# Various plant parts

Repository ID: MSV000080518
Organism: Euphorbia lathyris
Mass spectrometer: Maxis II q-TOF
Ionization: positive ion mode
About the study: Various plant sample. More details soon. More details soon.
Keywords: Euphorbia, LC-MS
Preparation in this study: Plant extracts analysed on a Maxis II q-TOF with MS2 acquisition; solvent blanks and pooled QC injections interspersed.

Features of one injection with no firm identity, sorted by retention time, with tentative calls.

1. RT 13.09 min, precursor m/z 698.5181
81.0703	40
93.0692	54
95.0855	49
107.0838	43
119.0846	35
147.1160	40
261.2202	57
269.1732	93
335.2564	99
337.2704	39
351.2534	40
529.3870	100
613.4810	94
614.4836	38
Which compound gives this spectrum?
Low-mass fragments fit 147.1160 C11H15+, 119.0846 C9H11+, 95.0855 C7H11+, 93.0692 C7H9+, 81.0703 C6H9+.

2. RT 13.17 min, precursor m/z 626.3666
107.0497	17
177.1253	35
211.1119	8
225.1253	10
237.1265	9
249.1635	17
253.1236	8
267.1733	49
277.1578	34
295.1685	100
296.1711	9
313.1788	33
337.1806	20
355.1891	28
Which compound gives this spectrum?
C36H52NO8+; most likely C36H48O8 as [M+NH4]+. No structure assigned.
Assigned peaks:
  177.1253: C12H17O+
  211.1119: C15H15O+
  225.1253: C16H17O+
  237.1265: C17H17O+
  249.1635: C19H21+
  267.1733: C19H23O+
  277.1578: C20H21O+
  295.1685: C20H23O2+
  313.1788: C20H25O3+
  337.1806: C25H23N+•
  355.1891: C22H27O4+

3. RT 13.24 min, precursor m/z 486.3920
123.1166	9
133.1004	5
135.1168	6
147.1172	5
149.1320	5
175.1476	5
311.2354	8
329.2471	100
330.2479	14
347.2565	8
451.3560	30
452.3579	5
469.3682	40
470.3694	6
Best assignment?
C31H52NO3+; most likely C31H48O3 as [M+NH4]+. No structure assigned.
Assigned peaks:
  123.1166: C9H15+
  135.1168: C10H15+
  175.1476: C13H19+
  311.2354: C22H31O+
  329.2471: C22H33O2+
  347.2565: C22H35O3+
  451.3560: C31H47O2+

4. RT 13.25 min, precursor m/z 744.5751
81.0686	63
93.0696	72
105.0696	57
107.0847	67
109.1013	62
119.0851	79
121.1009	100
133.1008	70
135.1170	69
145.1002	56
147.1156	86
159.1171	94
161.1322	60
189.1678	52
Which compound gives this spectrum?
Ion formula probably C45H78NO7+.
Assigned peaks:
  81.0686: C6H9+
  93.0696: C7H9+
  105.0696: C8H9+
  107.0847: C8H11+
  109.1013: C8H13+
  119.0851: C9H11+
  135.1170: C10H15+
  145.1002: C11H13+
  147.1156: C11H15+

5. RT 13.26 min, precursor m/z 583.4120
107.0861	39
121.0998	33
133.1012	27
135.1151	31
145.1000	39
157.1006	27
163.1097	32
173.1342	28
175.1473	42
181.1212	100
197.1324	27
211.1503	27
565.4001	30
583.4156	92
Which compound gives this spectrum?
Ion formula probably C40H55O3+. A better scan would help confirm this.
Assigned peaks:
  135.1151: C10H15+
  145.1000: C11H13+
  157.1006: C12H13+
  163.1097: C11H15O+
  175.1473: C13H19+
  181.1212: C11H17O2+
  197.1324: C15H17+
  565.4001: C40H53O2+
  583.4156: precursor
Ranked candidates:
  fritschiellaxanthin, CC(C=CC=C(C)C=CC1=C(C)C(=O)C(O)CC1(C)C)=CC=CC=C(C)C=CC=C(C)C=CC1C(C)=CC(O)CC1(C)C as [M+H]+ (12%)
  violaxanthin, CC(C=CC=C(C)C=CC12OC1(C)CC(O)CC2(C)C)=CC=CC=C(C)C=CC=C(C)C=CC12OC1(C)CC(O)CC2(C)C as [M+H-H2O]+ (4%)
  Capsanthone, CC(C=CC=C(C)C=CC(=O)C1(C)CC(=O)CC1(C)C)=CC=CC=C(C)C=CC=C(C)C=CC1=C(C)CC(O)CC1(C)C as [M+H]+ (3%)
  other (81%)

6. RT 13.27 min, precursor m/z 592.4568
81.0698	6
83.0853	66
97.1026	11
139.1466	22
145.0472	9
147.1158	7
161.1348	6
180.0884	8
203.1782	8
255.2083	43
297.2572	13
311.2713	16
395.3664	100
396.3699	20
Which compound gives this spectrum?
Likely Stigmasterol glucoside, CCC(C=CC(C)C1CCC2C3CC=C4CC(OC5OC(CO)C(O)C(O)C5O)CCC4(C)C3CCC12C)C(C)C or a close isomer (C35H58O6, [M+NH4]+). Class: Steroids and steroid derivatives.
Assigned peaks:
  81.0698: C6H9+
  83.0853: C6H11+
  139.1466: C10H19+
  147.1158: C11H15+
  203.1782: C15H23+
  255.2083: C19H27+
  297.2572: C22H33+
  311.2713: C23H35+
  395.3664: C29H47+

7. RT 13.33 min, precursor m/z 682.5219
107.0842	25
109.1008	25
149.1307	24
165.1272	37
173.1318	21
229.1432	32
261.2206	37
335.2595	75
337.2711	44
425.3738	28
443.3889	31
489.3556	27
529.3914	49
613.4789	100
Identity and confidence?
Ion formula probably C39H72NO8+.
Assigned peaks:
  107.0842: C8H11+
  109.1008: C8H13+
  165.1272: C11H17O+
  173.1318: C13H17+
  229.1432: C12H21O4+
  261.2206: C18H29O+
  335.2595: C24H33N+•
  337.2711: C21H37O3+

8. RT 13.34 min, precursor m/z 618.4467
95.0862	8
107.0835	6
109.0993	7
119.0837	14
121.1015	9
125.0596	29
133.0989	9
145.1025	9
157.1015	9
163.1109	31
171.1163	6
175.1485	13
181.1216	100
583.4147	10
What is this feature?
Ion formula probably C40H60NO4+. A better scan would help confirm this.
Assigned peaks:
  125.0596: C7H9O2+
  163.1109: C11H15O+
  171.1163: C13H15+
  181.1216: C11H17O2+
  583.4147: C40H55O3+

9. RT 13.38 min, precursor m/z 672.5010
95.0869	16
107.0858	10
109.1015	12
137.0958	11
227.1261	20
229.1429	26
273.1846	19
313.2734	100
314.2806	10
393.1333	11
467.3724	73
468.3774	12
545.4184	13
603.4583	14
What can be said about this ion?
Low-mass fragments fit 137.0958 C9H13O+, 109.1015 C8H13+, 107.0858 C8H11+.

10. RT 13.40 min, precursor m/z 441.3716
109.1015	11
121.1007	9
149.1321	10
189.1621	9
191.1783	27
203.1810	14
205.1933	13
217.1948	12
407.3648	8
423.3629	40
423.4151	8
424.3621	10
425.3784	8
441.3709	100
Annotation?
The ion is C30H49O2+.

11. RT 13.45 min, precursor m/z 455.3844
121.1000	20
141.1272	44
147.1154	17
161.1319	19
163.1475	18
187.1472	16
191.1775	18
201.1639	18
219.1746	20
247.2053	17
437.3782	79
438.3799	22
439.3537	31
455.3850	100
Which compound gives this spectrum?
The ion is C31H51O2+.
Assigned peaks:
  141.1272: C9H17O+
  147.1154: C11H15+
  163.1475: C12H19+
  187.1472: C14H19+
  191.1775: C14H23+
  201.1639: C15H21+
  247.2053: C17H27O+
  439.3537: C30H47O2+
  455.3850: precursor

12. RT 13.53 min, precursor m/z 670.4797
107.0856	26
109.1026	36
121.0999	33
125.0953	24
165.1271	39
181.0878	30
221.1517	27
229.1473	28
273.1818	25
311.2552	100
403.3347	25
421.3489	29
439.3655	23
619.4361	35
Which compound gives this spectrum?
Low-mass fragments fit 165.1271 C11H17O+, 107.0856 C8H11+.

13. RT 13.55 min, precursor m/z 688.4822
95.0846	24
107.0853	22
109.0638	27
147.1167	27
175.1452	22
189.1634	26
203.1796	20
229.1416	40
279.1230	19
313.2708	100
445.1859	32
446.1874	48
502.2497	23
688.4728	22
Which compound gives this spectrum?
Low-mass fragments fit 147.1167 C11H15+, 107.0853 C8H11+, 95.0846 C7H11+.

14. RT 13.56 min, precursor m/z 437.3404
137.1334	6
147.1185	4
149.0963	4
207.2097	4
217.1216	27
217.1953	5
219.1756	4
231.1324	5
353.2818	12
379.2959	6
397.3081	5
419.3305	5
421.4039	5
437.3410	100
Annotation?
The ion is C30H45O2+. A better scan would help confirm this.
Assigned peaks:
  149.0963: C10H13O+
  207.2097: C15H27+
  217.1216: C14H17O2+
  353.2818: C25H37O+
  379.2959: C27H39O+
  397.3081: C27H41O2+
  419.3305: C30H43O+
  437.3410: precursor

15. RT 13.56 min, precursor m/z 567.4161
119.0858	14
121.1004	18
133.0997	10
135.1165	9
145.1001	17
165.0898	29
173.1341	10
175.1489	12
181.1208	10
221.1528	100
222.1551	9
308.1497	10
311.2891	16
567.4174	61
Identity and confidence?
C40H55O2+; most likely C40H54O2 as [M+H]+. No structure assigned. Class: Prenol lipids.
Assigned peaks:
  119.0858: C9H11+
  135.1165: C10H15+
  145.1001: C11H13+
  165.0898: C10H13O2+
  181.1208: C11H17O2+
  221.1528: C14H21O2+
  567.4174: precursor
Ranked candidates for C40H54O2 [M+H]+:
  Diatoxanthin, CC(C#CC1=C(C)CC(O)CC1(C)C)=CC=CC(C)=CC=CC=C(C)C=CC=C(C)C=CC1=C(C)CC(O)CC1(C)C (7%)
  CC(C#CC1=C(C)CCCC1(C)C)=CC=CC(C)=CC=CC=C(C)C=CC=C(C)C=CC12OC(CC1(C)C)CC2(C)O (in silico) (3%)
  other (90%)

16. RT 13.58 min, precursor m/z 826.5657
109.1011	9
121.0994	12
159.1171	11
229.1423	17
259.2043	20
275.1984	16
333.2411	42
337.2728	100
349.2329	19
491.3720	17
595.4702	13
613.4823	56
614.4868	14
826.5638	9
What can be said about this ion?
Low-mass fragments fit 109.1011 C8H13+.

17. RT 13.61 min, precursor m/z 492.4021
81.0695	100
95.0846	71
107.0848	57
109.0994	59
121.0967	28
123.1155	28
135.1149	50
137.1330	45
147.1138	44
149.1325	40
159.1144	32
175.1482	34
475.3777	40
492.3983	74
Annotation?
C30H54NO4+; most likely C30H50O4 as [M+NH4]+. No structure assigned. Class: Prenol lipids.
Assigned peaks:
  81.0695: C6H9+
  95.0846: C7H11+
  107.0848: C8H11+
  123.1155: C9H15+
  175.1482: C13H19+
  475.3777: C30H51O4+
  492.3983: precursor
Ranked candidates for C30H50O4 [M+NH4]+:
  eichlerianic acid, C=C(C)C1CCC2(C)C(CCC3C(C4(C)CCC(C(C)(C)O)O4)CCC32C)C1(C)CCC(=O)O (34%)
  CC(C)=CCCC(C)=CCCC(C)=CCCC=C(C)CC=CC1(C)CCC(C(C)(C)OO)OO1 (5%)
  C=C(C)C(=O)CCC(C)(O)C1CCC2(C)C1C(O)CC1C3(C)CCC(O)C(C)(C)C3CCC12C (5%)
  other (56%)

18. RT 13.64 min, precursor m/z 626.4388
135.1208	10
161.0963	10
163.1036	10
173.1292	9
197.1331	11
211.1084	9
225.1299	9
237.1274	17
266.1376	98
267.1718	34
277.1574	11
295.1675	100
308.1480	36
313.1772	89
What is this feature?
Unknown.

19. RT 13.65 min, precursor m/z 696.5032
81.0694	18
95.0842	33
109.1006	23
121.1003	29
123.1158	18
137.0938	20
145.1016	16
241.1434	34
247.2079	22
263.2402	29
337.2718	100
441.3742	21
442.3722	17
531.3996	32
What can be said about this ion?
Low-mass fragments fit 123.1158 C9H15+, 109.1006 C8H13+, 95.0842 C7H11+, 81.0694 C6H9+.

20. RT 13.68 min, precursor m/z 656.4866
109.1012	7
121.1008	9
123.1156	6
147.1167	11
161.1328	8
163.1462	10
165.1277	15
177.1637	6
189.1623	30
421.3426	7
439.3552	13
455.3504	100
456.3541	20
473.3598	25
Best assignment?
C40H66NO6+; most likely C40H62O6 as [M+NH4]+. No structure assigned. Class: Prenol lipids.
Assigned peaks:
  109.1012: C8H13+
  123.1156: C9H15+
  147.1167: C11H15+
  163.1462: C12H19+
  177.1637: C13H21+
  189.1623: C14H21+
  421.3426: C30H45O+
  439.3552: C30H47O2+
  455.3504: C30H47O3+
  473.3598: C30H49O4+

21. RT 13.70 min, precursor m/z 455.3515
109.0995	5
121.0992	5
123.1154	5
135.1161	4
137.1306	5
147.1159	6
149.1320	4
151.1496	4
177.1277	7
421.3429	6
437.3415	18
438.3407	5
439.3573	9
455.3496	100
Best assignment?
C30H47O3+; most likely C30H46O3 as [M+H]+. No structure assigned.
Assigned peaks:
  109.0995: C8H13+
  123.1154: C9H15+
  135.1161: C10H15+
  147.1159: C11H15+
  437.3415: C30H45O2+
  455.3496: precursor

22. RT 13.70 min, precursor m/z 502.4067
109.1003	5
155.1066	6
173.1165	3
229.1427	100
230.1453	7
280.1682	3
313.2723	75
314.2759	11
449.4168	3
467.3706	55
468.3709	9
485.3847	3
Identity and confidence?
Ion formula probably C28H56NO6+.
Assigned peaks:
  109.1003: C8H13+
  155.1066: C9H15O2+
  229.1427: C12H21O4+
  313.2723: C19H37O3+
  467.3706: C28H51O5+

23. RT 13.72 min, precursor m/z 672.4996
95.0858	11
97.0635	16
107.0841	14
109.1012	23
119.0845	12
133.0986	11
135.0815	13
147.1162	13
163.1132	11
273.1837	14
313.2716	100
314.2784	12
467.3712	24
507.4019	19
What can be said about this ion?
C37H70NO9+; most likely C37H66O9 as [M+NH4]+. No structure assigned. A better scan would help confirm this.
Assigned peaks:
  95.0858: C7H11+
  97.0635: C6H9O+
  107.0841: C8H11+
  109.1012: C8H13+
  119.0845: C9H11+
  147.1162: C11H15+
  273.1837: C18H25O2+
  313.2716: C19H37O3+
  467.3712: C28H51O5+
  507.4019: C31H55O5+

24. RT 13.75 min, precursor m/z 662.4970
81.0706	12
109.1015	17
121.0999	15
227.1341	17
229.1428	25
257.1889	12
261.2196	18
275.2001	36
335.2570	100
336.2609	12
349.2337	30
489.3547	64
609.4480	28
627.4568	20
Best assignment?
Ion formula probably C39H68NO7+.
Assigned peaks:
  109.1015: C8H13+
  229.1428: C12H21O4+
  257.1889: C18H25O+
  261.2196: C18H29O+
  275.2001: C18H27O2+
  335.2570: C21H35O3+
  349.2337: C21H33O4+
  489.3547: C30H49O5+
  609.4480: C39H61O5+
  627.4568: C39H63O6+

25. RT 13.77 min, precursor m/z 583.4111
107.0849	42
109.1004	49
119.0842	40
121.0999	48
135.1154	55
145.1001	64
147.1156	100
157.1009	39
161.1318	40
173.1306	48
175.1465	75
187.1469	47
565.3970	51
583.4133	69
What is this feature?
Ion formula probably C40H55O3+.
Assigned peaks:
  107.0849: C8H11+
  109.1004: C8H13+
  119.0842: C9H11+
  135.1154: C10H15+
  145.1001: C11H13+
  147.1156: C11H15+
  157.1009: C12H13+
  173.1306: C13H17+
  175.1465: C13H19+
  187.1469: C14H19+
  565.3970: C40H53O2+
  583.4133: precursor

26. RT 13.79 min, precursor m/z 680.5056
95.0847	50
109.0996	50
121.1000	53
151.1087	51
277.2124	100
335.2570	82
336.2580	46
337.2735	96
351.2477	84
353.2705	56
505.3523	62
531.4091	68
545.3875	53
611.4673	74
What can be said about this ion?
Low-mass fragments fit 95.0847 C7H11+.

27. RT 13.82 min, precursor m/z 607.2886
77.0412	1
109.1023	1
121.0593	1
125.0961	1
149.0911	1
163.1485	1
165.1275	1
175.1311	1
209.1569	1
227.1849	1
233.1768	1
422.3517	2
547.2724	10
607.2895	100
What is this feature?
Low-mass fragments fit 165.1275 C11H17O+, 149.0911 C5H13N2O3+, 125.0961 C8H13O+.

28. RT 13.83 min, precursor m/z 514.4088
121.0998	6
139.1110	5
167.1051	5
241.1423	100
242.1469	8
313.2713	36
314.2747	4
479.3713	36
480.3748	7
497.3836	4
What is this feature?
Ion formula probably C29H56NO6+.
Assigned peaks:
  139.1110: C9H15O+
  167.1051: C10H15O2+
  241.1423: C13H21O4+
  313.2713: C19H37O3+
  479.3713: C29H51O5+

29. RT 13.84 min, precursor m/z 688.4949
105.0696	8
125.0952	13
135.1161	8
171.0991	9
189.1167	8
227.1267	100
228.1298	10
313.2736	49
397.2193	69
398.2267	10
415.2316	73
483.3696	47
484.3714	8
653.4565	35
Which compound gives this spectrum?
Ion formula probably C37H70NO10+.
Assigned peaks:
  105.0696: C8H9+
  125.0952: C8H13O+
  135.1161: C10H15+
  227.1267: C12H19O4+
  313.2736: C19H37O3+
  415.2316: C21H35O8+
  653.4565: C37H65O9+
